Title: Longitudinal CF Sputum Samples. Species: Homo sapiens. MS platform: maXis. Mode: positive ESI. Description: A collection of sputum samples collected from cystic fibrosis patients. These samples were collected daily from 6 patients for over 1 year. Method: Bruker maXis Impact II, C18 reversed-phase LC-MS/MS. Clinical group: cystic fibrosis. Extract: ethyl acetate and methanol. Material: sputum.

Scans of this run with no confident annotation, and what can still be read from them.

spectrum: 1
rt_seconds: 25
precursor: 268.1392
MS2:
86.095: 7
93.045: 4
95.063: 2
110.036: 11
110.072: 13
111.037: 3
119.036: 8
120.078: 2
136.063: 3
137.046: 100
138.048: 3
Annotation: Candidate ion formulas, none certain: C11H18N5O3+ (score 0.13, explains 77%). Small ions: 137.046 C5H5N4O+.

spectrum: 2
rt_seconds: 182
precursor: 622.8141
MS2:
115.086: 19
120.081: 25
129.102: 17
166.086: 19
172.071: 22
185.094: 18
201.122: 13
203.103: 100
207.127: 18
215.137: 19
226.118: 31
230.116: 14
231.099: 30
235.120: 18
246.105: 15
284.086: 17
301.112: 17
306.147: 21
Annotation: Small ions: 172.071 C6H10N3O3+, 129.102 C6H13N2O+, 120.081 C8H10N+.

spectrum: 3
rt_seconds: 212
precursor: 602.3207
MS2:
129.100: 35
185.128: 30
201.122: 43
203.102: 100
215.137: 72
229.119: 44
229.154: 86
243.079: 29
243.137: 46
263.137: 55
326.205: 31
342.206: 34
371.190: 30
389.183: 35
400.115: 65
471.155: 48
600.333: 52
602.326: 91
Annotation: Unassigned.
